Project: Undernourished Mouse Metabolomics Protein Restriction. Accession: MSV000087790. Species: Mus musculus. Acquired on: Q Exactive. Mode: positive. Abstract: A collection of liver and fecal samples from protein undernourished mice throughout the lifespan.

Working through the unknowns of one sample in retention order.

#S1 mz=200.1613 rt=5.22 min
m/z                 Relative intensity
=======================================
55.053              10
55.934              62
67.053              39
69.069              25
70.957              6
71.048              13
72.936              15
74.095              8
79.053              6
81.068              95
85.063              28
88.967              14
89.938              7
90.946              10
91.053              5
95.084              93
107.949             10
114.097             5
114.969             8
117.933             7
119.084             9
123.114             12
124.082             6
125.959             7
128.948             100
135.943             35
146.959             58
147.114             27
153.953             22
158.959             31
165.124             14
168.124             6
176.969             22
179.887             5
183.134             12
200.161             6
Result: Precursor loses NH3 to 183.134, H2O + NH3 to 165.124.

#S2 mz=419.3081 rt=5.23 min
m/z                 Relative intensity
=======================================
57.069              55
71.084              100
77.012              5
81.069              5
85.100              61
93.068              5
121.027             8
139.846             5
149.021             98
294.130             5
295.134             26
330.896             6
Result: By mass alone: 71.084 C5H11+, 57.069 C4H9+.

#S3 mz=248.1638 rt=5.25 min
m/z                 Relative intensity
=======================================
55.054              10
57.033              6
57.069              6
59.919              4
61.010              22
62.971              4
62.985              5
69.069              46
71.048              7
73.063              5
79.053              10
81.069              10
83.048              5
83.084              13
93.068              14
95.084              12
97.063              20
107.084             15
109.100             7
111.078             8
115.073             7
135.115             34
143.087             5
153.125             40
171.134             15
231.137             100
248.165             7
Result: Precursor loses NH3 to 231.137. By mass alone: 69.069 C5H9+, 57.069 C4H9+, 57.033 C3H5O+, 55.054 C4H7+.

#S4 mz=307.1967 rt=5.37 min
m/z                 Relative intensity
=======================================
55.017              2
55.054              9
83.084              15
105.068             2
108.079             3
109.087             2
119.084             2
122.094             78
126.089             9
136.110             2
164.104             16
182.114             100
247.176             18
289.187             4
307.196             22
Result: Precursor loses C2H4O2 to 247.176. By mass alone: 55.054 C4H7+.

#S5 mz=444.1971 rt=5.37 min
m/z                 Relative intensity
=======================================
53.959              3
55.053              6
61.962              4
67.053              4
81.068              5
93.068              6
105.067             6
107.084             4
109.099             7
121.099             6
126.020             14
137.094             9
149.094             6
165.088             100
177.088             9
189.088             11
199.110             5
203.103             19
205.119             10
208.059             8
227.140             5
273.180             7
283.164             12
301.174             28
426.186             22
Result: Precursor loses H2O to 426.186. By mass alone: 55.053 C4H7+.

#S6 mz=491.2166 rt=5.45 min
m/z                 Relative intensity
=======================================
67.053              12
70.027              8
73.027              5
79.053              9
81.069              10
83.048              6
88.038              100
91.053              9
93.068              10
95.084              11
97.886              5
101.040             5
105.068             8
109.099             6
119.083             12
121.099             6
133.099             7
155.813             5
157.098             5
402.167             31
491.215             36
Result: Tentative composition C26H32N2NaO6+. This ion alone may not settle the call.

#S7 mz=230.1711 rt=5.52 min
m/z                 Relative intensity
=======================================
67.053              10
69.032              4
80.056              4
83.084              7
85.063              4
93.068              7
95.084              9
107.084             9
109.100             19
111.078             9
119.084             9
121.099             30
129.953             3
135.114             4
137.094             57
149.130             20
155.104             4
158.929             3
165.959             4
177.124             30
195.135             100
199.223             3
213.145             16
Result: Precursor loses NH3 to 213.145, H2O + NH3 to 195.135.

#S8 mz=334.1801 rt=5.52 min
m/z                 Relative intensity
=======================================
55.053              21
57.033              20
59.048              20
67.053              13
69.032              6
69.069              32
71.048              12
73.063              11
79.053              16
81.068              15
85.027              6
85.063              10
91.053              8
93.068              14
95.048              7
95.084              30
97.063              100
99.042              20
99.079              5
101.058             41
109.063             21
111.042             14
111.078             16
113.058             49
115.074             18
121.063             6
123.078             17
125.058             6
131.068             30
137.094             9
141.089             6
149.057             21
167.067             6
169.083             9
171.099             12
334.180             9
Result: By mass alone: 69.069 C5H9+, 59.048 C3H7O+, 57.033 C3H5O+, 55.053 C4H7+.

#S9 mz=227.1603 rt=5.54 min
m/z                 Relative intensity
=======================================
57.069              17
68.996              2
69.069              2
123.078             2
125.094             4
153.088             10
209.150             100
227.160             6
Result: Precursor loses H2O to 209.150. By mass alone: 57.069 C4H9+. Tentative formulas, best first: C11H24NaO3+ 0.08.

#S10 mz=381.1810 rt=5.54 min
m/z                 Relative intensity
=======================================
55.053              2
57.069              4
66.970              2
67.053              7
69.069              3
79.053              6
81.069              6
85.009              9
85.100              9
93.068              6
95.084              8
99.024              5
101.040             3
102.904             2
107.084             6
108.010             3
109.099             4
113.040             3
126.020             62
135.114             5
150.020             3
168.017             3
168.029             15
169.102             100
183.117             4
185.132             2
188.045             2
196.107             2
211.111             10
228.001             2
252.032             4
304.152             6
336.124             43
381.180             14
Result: Precursor loses C2H7N to 336.124. By mass alone: 169.102 C13H13+.

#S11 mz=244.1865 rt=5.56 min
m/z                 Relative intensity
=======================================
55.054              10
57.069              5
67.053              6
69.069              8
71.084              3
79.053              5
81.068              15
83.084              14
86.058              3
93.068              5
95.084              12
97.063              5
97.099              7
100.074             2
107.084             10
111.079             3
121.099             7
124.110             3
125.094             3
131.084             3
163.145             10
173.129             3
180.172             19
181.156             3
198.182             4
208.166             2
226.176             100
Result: Precursor loses H2O to 226.176, CH2O2 + H2O to 180.172.

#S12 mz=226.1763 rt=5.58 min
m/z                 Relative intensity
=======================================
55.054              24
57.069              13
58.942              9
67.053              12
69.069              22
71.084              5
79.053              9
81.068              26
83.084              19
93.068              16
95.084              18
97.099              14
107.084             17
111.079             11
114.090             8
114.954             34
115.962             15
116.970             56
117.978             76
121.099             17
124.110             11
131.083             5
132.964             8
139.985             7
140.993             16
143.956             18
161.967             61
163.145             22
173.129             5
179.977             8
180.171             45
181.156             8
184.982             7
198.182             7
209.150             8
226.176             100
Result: Precursor loses NH3 to 209.150, CH2O2 to 180.171. By mass alone: 57.069 C4H9+.

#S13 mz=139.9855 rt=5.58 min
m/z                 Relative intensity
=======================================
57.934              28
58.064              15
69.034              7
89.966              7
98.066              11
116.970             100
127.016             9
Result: Likely inorganic or metal-containing ion. (p = 0.80)

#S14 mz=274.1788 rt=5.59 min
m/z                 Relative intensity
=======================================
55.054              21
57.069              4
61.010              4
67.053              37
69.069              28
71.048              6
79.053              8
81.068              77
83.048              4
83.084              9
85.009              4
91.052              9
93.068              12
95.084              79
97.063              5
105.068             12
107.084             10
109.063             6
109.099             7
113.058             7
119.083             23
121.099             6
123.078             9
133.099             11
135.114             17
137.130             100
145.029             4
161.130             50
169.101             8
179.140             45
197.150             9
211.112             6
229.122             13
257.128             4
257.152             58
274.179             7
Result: Precursor loses NH3 to 257.152. By mass alone: 169.101 C13H13+, 69.069 C5H9+, 55.054 C4H7+.

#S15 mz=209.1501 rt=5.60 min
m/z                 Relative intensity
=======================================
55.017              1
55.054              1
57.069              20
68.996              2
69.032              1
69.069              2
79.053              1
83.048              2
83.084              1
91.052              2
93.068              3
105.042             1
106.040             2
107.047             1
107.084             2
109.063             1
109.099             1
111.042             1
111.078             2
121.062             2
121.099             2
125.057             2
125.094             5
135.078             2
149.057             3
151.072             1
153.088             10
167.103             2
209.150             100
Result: Precursor loses C4H8 to 153.088. By mass alone: 57.069 C4H9+, 55.054 C4H7+.
